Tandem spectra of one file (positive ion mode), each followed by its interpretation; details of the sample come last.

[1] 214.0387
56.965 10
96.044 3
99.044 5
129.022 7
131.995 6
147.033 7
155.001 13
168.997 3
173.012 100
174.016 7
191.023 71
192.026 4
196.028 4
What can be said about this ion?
Likely metal adduct ion. RT 29 s.

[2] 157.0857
55.055 14 C4H7+
69.070 39 C5H9+ loss of C3H4O3
71.049 26 C4H7O+ loss of C4H6O2
83.049 17 C5H7O+ loss of C3H6O2
83.086 17 C6H11+ loss of C2H2O3
93.070 21 C7H9+ loss of CH2O2 + H2O
97.008 30
97.029 22 C5H5O2+ loss of C3H8O
97.065 100 C6H9O+ loss of C2H4O2
99.044 50 C5H7O2+ loss of C3H6O
106.992 52
111.044 31 C6H7O2+ loss of C2H6O
111.080 86 C7H11O+ loss of CH2O2
115.075 33 C6H11O2+ loss of C2H2O
115.964 13
125.003 93
139.075 68 C8H11O2+ loss of H2O
157.085 35 C8H13O3+ (precursor)
Which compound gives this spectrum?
C8H13O3+; most likely C8H12O3 as [M+H]+. No structure assigned. RT 33 s.
Structure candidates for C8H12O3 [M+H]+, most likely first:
6-(2-oxopropyl)oxan-2-one, CC(=O)CC1CCCC(=O)O1: 0.04
5-butanoyloxolan-2-one, CCCC(=O)C1CCC(=O)O1: 0.04
3-(3-oxobutyl)oxolan-2-one, CC(=O)CCC1CCOC1=O: 0.03
none of these: 0.89

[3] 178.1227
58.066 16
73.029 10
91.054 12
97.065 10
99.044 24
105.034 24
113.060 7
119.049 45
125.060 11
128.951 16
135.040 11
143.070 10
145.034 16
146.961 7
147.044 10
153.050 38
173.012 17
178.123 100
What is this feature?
Likely trimethyl(phenacyl)azanium, C[N+](C)(C)CC(=O)c1ccccc1 (C11H16NO, [M]+). RT 28 s.

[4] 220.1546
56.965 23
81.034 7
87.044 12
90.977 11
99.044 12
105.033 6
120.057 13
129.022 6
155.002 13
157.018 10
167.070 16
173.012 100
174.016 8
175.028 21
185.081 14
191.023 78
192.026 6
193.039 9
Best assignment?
Composition C10H22NO4+; not identified further. This scan alone may not settle the call. Much of the strong signal is not assigned to this ion. RT 28 s.

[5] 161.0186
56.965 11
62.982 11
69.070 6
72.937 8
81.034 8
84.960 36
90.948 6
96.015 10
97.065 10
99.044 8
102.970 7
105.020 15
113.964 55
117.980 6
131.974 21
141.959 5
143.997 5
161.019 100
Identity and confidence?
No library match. No confident formula. RT 30 s.

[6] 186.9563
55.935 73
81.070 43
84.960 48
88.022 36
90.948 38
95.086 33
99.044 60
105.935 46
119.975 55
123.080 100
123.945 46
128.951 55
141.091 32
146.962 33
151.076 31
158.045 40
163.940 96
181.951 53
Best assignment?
Likely inorganic or metal-containing ion. RT 35 s.

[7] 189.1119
56.965 23
83.049 12 C5H7O+
84.960 69
93.070 13 C7H9+ loss of C2H8O4
95.049 100 C6H7O+ loss of C3H10O3
109.065 42 C7H9O+ loss of C2H8O3
111.081 15 C7H11O+ loss of C2H6O3
113.060 15 C6H9O2+ loss of C3H8O2
125.060 11 C7H9O2+ loss of C2H8O2
125.096 11 C8H13O+ loss of CH2O2 + H2O
135.081 11 C9H11O+ loss of 3 H2O
142.123 11
153.091 62 C9H13O2+ loss of 2 H2O
159.033 42
161.049 20
171.063 39
177.043 20
179.059 16
What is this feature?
C9H17O4+; most likely C9H16O4 as [M+H]+. No structure assigned. RT 29 s.

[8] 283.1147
73.029 4 C3H5O2+
89.060 33 C4H9O2+
95.086 3 C7H11+
97.065 2 C6H9O+
99.044 3 C5H7O2+
122.029 2
133.086 14 C6H13O3+
163.076 3 C10H11O2+
173.012 3
177.054 3 C10H9O3+
183.113 8
191.023 2
193.049 2
200.984 2
239.149 9
241.105 2 C10H18NaO5+ loss of C2H2O
265.144 3
283.115 100 C12H20NaO6+ (precursor)
Annotation?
Best ion formula, uncertain: C12H20NaO6+. RT 32 s.

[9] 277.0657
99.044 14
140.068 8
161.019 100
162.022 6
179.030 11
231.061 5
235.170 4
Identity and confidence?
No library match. Formula candidates: C9H13N2O8+ (score 0.70, explains 64%); C11H18O4PS+ (score 0.20, explains 73%). The first would be C9H12N2O8 as [M+H]+. If C9H13N2O8+: fragment formulas: 231.061 C8H11N2O6+, 179.030 C4H7N2O6+, 161.019 C4H5N2O5+, 99.044 C5H7O2+. RT 30 s.

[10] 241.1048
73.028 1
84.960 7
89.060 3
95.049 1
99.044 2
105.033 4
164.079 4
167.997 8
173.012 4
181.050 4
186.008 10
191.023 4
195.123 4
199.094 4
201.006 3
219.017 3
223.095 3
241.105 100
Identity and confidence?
Best ion formula, uncertain: C10H18NaO5+. Another ion of the same compound would help confirm this. RT 27 s.

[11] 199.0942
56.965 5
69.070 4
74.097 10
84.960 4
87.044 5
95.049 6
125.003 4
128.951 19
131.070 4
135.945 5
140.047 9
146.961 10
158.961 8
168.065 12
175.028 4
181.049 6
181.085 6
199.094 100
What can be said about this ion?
C8H16NaO4+; most likely C8H16O4 as [M+Na]+. No structure assigned. RT 28 s.

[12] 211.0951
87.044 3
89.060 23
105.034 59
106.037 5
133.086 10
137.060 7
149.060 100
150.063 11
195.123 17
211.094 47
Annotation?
Best ion formula, uncertain: C9H16NaO4+. This spectrum alone may not be enough to confirm it. RT 34 s.

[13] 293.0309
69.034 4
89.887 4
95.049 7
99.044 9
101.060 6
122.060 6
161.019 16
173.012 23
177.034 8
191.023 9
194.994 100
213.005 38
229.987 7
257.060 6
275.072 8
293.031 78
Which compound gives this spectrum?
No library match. No confident formula. Fragments with one fitting formula: 122.060 C7H8NO+, 99.044 C5H7O2+. RT 31 s.

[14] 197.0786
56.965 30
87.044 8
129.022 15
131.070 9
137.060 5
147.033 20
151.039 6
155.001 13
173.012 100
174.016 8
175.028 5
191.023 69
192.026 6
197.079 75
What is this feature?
Best ion formula, uncertain: C8H14NaO4+. This scan alone may not settle the call. Much of the strong signal is not assigned to this ion. RT 29 s.

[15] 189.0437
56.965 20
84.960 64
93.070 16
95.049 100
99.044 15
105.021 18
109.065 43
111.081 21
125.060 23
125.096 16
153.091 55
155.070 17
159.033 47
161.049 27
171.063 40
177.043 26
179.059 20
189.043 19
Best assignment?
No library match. No confident formula. Losses from the precursor: CO to 161.049, CH2O to 159.033. Fragments with one fitting formula: 125.060 C7H9O2+, 111.081 C7H11O+, 109.065 C7H9O+, 99.044 C5H7O2+, 95.049 C6H7O+. RT 29 s.

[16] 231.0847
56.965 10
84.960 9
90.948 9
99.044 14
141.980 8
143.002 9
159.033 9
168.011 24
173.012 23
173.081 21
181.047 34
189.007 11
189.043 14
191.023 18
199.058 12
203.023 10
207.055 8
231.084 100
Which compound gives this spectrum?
Composition C8H16NaO6+; not identified further. This scan alone may not settle the call. RT 31 s.

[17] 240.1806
59.050 6 C3H7O+
89.060 57 C4H9O2+
105.034 12
107.070 6 C4H11O3+ (piece *OCCOCCO)
133.086 32
151.097 5 C6H15O4+ (piece *OCCOCCOCCO)
163.075 11
177.112 7 C8H17O4+ loss of C2H9NO
195.123 100 C8H19O5+ loss of C2H7N
196.126 11
Best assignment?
Likely 3,6,9,12-Tetraoxatetradecan-1-ol, CCOCCOCCOCCOCCO (C10H22O5, [M+NH4]+). Likely class: Organooxygen compounds. RT 35 s.
Structure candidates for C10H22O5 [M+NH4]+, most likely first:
3,6,9,12-Tetraoxatetradecan-1-ol, CCOCCOCCOCCOCCO: 0.72
none of these: 0.28

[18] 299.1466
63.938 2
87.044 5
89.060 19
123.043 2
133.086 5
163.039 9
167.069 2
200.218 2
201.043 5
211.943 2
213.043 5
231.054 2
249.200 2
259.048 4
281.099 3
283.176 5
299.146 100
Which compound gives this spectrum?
C13H24NaO6+; most likely C13H24O6 as [M+Na]+. No structure assigned. RT 34 s.

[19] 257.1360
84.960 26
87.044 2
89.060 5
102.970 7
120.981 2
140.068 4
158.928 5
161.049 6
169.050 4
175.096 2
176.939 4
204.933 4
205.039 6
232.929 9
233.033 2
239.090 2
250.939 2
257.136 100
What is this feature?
Best ion formula, uncertain: C11H22NaO5+. Another ion of the same compound would help confirm this. RT 34 s.

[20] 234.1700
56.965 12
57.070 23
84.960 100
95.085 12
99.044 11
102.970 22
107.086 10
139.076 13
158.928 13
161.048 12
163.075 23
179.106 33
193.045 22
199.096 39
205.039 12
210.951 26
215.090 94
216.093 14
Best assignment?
Best ion formula, uncertain: C11H24NO4+. This scan alone may not settle the call. Much of the strong signal is not assigned to this ion. RT 34 s.

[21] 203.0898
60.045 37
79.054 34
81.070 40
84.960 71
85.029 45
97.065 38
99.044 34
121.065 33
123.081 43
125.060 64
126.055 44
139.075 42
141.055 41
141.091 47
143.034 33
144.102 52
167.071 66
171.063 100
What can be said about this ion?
Composition C7H16NaO5+; not identified further. This scan alone may not settle the call. RT 32 s.

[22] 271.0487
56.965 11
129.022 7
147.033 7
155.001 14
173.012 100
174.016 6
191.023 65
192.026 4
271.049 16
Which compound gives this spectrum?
Likely metal adduct ion. RT 30 s.

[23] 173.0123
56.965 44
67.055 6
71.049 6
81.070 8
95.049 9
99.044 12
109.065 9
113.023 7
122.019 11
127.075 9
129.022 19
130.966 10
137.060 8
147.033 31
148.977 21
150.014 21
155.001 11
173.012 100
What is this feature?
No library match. No confident formula. Losses from the precursor: H2O to 155.001, C3H6 to 130.966, CO2 to 129.022. Fragments with one fitting formula: 113.023 C5H5O3+, 99.044 C5H7O2+, 95.049 C6H7O+. RT 31 s.

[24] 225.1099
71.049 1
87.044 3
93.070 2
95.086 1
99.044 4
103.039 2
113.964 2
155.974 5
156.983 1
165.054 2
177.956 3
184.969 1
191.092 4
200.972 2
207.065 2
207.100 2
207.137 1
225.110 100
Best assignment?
C10H18NaO4+; most likely C10H18O4 as [M+Na]+. No structure assigned. RT 32 s.

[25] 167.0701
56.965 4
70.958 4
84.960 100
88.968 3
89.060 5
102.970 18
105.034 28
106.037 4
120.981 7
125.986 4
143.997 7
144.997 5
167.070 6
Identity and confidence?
C9H11O3+; most likely C9H10O3 as [M+H]+. No structure assigned. Much of the strong signal is not assigned to this ion. RT 29 s.

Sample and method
Species: Homo sapiens
Acquired on: Q Exactive
Method: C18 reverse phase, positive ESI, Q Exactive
Time: day 4
Material: arm skin swab
Extract: ethanol-water (9:1)
Tags: SEED, untargeted metabolomics, fecal
MassIVE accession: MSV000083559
